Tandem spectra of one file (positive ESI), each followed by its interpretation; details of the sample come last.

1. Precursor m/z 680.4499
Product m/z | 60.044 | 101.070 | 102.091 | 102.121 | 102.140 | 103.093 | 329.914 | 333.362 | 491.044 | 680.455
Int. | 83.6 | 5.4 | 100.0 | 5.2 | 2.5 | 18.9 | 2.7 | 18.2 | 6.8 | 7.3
label | C2H6NO+ | - | C5H12NO+ | - | - | - | - | - | - | precursor
Annotation: A weak lead: PS 28:0, C34H66NO10P, [M+H]+. A better scan would help confirm this. (p = 0.63). Observed at 494 s.

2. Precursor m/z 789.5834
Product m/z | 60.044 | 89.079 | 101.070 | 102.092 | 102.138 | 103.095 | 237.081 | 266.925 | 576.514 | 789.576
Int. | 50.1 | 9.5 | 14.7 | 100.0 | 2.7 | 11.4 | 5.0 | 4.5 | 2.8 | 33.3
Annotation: Fragments with one fitting formula: 102.092 C5H12NO+, 101.070 C4H9N2O+, 60.044 C2H6NO+. Observed at 488 s.

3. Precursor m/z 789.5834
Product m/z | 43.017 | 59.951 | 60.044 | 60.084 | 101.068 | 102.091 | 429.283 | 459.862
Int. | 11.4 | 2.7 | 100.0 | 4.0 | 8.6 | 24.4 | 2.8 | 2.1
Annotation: Fragments with one fitting formula: 60.044 C2H6NO+, 43.017 C2H3O+. Observed at 496 s.

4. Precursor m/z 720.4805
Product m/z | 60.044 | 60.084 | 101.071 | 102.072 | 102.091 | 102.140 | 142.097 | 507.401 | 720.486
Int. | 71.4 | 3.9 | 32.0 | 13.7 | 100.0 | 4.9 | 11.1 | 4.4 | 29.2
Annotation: Fragments with one fitting formula: 101.071 C4H9N2O+, 60.044 C2H6NO+. Observed at 502 s.

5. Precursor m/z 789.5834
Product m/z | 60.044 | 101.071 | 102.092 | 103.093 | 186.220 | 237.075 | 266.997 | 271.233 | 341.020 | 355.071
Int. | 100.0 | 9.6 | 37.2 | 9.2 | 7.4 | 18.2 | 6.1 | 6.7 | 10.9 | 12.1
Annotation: Fragments with one fitting formula: 102.092 C5H12NO+, 101.071 C4H9N2O+, 60.044 C2H6NO+. Observed at 482 s.

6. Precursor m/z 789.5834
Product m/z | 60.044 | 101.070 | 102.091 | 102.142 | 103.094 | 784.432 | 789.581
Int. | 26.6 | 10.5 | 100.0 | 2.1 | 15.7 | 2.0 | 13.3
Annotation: Fragments with one fitting formula: 101.070 C4H9N2O+, 60.044 C2H6NO+. Observed at 501 s.

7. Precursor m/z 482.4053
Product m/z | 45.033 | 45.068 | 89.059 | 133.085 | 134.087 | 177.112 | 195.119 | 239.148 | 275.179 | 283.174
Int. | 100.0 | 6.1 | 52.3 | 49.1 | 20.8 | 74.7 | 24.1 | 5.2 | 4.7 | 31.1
label | C2H5O+ | - | - | - | - | - | - | C10H23O6+ | - | C12H27O7+ loss of C13H29N
Annotation: Ion C25H56NO7+, likely [M+NH4]+ of C25H52O7; structure open. (p = 0.83). Observed at 501 s.
Chance of each structure for C25H52O7 [M+NH4]+: CCCCCCCCCCCCCOCCOCCOCCOCCOCCOCCO 0.12 | CCCCCCCCCCCC(C)OCCOCCOCCOCCOCCOCCO (in silico) 0.07 | something else 0.81

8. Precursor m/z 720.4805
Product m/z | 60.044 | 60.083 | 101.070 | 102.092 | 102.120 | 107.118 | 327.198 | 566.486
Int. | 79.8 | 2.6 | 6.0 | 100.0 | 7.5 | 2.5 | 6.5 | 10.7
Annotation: Fragments with one fitting formula: 101.070 C4H9N2O+, 60.044 C2H6NO+. Observed at 502 s.

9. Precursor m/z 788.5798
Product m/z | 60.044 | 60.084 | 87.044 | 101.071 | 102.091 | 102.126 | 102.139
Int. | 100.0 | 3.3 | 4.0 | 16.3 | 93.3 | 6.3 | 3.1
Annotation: Fragments with one fitting formula: 101.071 C4H9N2O+, 60.044 C2H6NO+. Observed at 492 s.

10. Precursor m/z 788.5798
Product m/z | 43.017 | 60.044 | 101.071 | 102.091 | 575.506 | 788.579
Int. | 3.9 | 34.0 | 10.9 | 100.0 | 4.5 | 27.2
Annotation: Fragments with one fitting formula: 101.071 C4H9N2O+, 60.044 C2H6NO+. Observed at 492 s.

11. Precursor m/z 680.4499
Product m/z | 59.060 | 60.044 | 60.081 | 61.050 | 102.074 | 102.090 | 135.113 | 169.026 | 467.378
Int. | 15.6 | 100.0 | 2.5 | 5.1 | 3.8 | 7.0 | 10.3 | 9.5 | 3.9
label | - | C2H6NO+ | - | - | - | C5H12NO+ | - | C4H10O5P+ | -
Annotation: A weak lead: PS 28:0, C34H66NO10P, [M+H]+. A better scan would help confirm this. (p = 0.62). Observed at 492 s.

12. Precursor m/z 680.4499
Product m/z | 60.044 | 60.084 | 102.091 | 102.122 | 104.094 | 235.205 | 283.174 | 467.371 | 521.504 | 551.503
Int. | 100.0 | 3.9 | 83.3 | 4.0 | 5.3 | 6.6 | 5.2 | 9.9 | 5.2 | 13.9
label | C2H6NO+ | - | C5H12NO+ | - | - | C16H27O+ | C12H27O7+ | C28H51O5+ | - | -
Annotation: A weak lead: PS 28:0, C34H66NO10P, [M+H]+. A better scan would help confirm this. (p = 0.63). Observed at 497 s.

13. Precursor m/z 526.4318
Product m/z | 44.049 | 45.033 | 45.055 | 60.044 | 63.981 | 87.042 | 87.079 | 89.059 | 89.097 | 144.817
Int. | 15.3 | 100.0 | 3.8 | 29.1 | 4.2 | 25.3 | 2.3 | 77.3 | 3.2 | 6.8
label | - | C2H5O+ | - | - | - | - | - | - | - | -
Annotation: Composition C27H60NO8+; not identified further. A better scan would help confirm this. (p = 0.97). Observed at 493 s.

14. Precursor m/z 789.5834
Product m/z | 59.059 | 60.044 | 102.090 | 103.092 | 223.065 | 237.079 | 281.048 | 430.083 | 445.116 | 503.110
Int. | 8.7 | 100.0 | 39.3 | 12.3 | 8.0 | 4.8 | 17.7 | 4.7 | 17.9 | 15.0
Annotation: Fragments with one fitting formula: 60.044 C2H6NO+, 59.059 C2H7N2+. Observed at 483 s.

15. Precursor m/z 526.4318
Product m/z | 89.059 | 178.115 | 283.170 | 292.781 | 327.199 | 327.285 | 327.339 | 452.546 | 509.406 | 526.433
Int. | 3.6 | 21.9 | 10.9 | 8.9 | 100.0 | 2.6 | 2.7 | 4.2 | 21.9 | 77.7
label | - | - | - | - | C14H31O8+ loss of C13H29N | - | - | - | C27H57O8+ loss of NH3 | precursor
Annotation: Ion C27H60NO8+, likely [M+NH4]+ of C27H56O8; structure open. A better scan would help confirm this. (p = 0.90). Observed at 487 s.

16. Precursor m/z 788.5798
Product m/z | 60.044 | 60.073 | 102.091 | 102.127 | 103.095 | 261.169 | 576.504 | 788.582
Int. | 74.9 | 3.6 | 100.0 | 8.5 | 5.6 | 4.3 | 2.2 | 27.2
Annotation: Fragments with one fitting formula: 102.127 C6H16N+, 60.044 C2H6NO+. Observed at 494 s.

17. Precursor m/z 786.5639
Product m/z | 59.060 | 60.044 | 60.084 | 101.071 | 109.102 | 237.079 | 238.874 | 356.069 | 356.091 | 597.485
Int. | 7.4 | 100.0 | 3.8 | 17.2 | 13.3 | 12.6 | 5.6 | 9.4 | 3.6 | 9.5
label | - | C2H6NO+ | - | - | - | C15H11NO2+• | - | - | - | C32H70O7P+ loss of C11H11NO2
Annotation: A weak lead: PS 37:1, C43H82NO10P, [M+H-H2O]+. A better scan would help confirm this. (p = 0.63). Observed at 488 s.

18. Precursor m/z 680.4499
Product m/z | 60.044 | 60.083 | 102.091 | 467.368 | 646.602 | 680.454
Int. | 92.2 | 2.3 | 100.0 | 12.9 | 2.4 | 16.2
label | C2H6NO+ | - | C5H12NO+ | - | - | precursor
Annotation: A weak lead: PS 28:0, C34H66NO10P, [M+H]+. A better scan would help confirm this. (p = 0.64). Observed at 496 s.

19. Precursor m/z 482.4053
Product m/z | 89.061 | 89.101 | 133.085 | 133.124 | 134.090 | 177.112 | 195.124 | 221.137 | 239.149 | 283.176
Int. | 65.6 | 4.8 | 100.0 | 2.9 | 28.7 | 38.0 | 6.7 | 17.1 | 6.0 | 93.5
label | - | - | - | - | - | - | - | - | C10H23O6+ | C12H27O7+ loss of C13H29N
Annotation: Ion C25H56NO7+, likely [M+NH4]+ of C25H52O7; structure open. (p = 0.87). Observed at 488 s.
Chance of each structure for C25H52O7 [M+NH4]+: CCCCCCCCCCCCCOCCOCCOCCOCCOCCOCCO 0.24 | CCCCCCCCCCCC(C)OCCOCCOCCOCCOCCOCCO (in silico) 0.08 | something else 0.68

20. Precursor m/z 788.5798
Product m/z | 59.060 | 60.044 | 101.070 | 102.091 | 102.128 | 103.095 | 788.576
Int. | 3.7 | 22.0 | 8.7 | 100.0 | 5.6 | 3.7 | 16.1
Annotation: Fragments with one fitting formula: 102.128 C6H16N+, 101.070 C4H9N2O+, 60.044 C2H6NO+. Observed at 484 s.

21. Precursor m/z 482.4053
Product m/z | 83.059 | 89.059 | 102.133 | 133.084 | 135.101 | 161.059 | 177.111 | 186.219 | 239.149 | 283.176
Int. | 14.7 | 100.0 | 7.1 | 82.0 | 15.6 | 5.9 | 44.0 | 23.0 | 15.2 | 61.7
label | - | - | - | - | C6H15O3+ | - | - | - | C10H23O6+ | C12H27O7+ loss of C13H29N
Annotation: Ion C25H56NO7+, likely [M+NH4]+ of C25H52O7; structure open. (p = 0.86). Observed at 498 s.
Chance of each structure for C25H52O7 [M+NH4]+: CCCCCCCCCCCCCOCCOCCOCCOCCOCCOCCO 0.14 | CCCCCCCCCCCC(C)OCCOCCOCCOCCOCCOCCO (in silico) 0.08 | something else 0.78

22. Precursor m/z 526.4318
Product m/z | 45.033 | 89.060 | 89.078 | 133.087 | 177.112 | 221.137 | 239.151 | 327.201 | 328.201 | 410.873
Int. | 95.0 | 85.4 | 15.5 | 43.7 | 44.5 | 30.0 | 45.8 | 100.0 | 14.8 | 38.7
label | C2H5O+ | - | - | - | - | - | C13H21NO3+• | C14H31O8+ loss of C13H29N | - | -
Annotation: Tentative composition C27H60NO8+. (p = 0.70). Observed at 502 s.

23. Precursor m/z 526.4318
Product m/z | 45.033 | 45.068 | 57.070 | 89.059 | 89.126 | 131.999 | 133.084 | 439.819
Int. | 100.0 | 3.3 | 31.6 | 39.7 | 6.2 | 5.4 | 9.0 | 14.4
label | C2H5O+ | - | C4H9+ | - | - | - | - | -
Annotation: Ion C27H60NO8+, likely [M+NH4]+ of C27H56O8; structure open. Likely class: Organooxygen compounds. (p = 0.70). Observed at 495 s.
Chance of each structure for C27H56O8 [M+NH4]+: CCCCCCCCCCCCCOCCOCCOCCOCCOCCOCCOCCO 0.21 | something else 0.79

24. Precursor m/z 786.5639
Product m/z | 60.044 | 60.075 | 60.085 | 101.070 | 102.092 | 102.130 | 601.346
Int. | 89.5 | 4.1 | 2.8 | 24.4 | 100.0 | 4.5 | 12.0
label | C2H6NO+ | - | - | - | C5H12NO+ | - | C31H54O9P+ loss of C12H27N
Annotation: A weak lead: PS O-37:3, C43H80NO9P, [M+H]+. A better scan would help confirm this. (p = 0.60). Observed at 488 s.

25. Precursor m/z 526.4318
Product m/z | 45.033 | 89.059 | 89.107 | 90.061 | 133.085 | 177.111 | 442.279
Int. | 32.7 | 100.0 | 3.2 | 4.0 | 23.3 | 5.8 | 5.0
label | C2H5O+ | - | - | - | - | - | -
Annotation: Ion C27H60NO8+, likely [M+NH4]+ of C27H56O8; structure open. (p = 0.90). Observed at 502 s.
Chance of each structure for C27H56O8 [M+NH4]+: CCCCCCCCCCCCCOCCOCCOCCOCCOCCOCCOCCO 0.19 | CCCCCCCCCCCC(C)OCCOCCOCCOCCOCCOCCOCCO (in silico) 0.10 | something else 0.71

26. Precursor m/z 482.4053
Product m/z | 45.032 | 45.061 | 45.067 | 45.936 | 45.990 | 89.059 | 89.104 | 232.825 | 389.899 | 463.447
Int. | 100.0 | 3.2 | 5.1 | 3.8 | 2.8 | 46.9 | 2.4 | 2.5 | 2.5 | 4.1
label | C2H5O+ | - | - | - | - | - | - | - | - | -
Annotation: Tentative composition C25H56NO7+. (p = 0.64). Observed at 501 s.
Chance of each structure for C25H52O7 [M+NH4]+: CCCCCCCCCCCCCOCCOCCOCCOCCOCCOCCO 0.48 | something else 0.52

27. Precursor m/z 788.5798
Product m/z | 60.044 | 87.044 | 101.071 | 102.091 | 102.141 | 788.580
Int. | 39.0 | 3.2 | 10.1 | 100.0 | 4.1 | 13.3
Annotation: Fragments with one fitting formula: 101.071 C4H9N2O+, 60.044 C2H6NO+. Observed at 498 s.

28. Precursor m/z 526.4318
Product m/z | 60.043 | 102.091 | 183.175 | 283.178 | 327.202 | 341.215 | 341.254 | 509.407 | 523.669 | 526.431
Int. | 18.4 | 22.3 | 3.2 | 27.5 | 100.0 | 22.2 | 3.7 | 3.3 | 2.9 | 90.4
label | - | - | - | - | C14H31O8+ loss of C13H29N | C15H33O8+ loss of C12H27N | - | - | - | precursor
Annotation: Composition C27H60NO8+; not identified further. A better scan would help confirm this. (p = 0.94). Observed at 495 s.

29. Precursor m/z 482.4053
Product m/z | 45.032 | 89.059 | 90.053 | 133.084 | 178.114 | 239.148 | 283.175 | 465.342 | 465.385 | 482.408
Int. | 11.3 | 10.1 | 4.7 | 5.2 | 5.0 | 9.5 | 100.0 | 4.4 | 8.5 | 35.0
label | - | - | - | - | - | C10H23O6+ | C12H27O7+ loss of C13H29N | - | - | precursor
Annotation: Composition C25H56NO7+; not identified further. A better scan would help confirm this. (p = 0.93). Observed at 501 s.
Chance of each structure for C25H52O7 [M+NH4]+: CCCCCCCCCCCCCOCCOCCOCCOCCOCCOCCO 0.17 | CCCCCCCCCCCC(C)OCCOCCOCCOCCOCCOCCO (in silico) 0.06 | something else 0.77

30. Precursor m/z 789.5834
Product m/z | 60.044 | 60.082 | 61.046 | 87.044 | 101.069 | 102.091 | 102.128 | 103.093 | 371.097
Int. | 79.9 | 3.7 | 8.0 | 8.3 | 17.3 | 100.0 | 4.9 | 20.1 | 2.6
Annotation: Fragments with one fitting formula: 87.044 C4H7O2+, 60.044 C2H6NO+. Observed at 488 s.

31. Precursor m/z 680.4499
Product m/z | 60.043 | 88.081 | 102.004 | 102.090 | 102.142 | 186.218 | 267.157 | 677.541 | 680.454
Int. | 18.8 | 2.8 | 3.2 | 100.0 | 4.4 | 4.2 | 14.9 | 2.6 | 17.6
label | - | - | - | C5H12NO+ | - | - | C15H23O4+ | - | precursor
Annotation: A weak lead: PS 28:0, C34H66NO10P, [M+H]+. A better scan would help confirm this. (p = 0.62). Observed at 492 s.

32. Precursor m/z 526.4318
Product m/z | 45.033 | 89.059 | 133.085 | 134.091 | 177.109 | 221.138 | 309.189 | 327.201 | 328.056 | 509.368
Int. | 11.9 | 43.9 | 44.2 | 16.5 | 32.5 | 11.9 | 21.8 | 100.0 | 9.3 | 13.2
label | C2H5O+ | - | - | - | - | - | - | C14H31O8+ loss of C13H29N | - | -
Annotation: Ion C27H60NO8+, likely [M+NH4]+ of C27H56O8; structure open. A better scan would help confirm this. (p = 0.88). Observed at 500 s.
Chance of each structure for C27H56O8 [M+NH4]+: CCCCCCCCCCCCCOCCOCCOCCOCCOCCOCCOCCO 0.10 | CCCCCCCCCCCC(C)OCCOCCOCCOCCOCCOCCOCCO (in silico) 0.09 | CC(C)CCCCCCCCCCOCCOCCOCCOCCOCCOCCOCCO 0.04 | CCCCC(CCCC)(CCCC)OCCOCCOCCOCCOCCOCCOCCO 0.04 | something else 0.73

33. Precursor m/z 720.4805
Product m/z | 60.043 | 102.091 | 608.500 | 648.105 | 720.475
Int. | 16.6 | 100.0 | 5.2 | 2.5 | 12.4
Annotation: Ranked ion formulas (unconfirmed): C37H71NO10P+ (score 0.29, explains 86%). Fragments with one fitting formula: 60.043 C2H6NO+. Observed at 490 s.

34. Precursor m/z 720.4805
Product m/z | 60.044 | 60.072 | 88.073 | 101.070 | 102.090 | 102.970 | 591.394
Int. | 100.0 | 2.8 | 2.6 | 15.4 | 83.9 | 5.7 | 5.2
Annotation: Fragments with one fitting formula: 101.070 C4H9N2O+, 60.044 C2H6NO+. Observed at 495 s.

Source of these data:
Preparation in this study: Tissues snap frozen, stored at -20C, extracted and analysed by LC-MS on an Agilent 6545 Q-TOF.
Run details: material: nortrilobolide; run type: standard
Project: Thapsia Chemical Defense
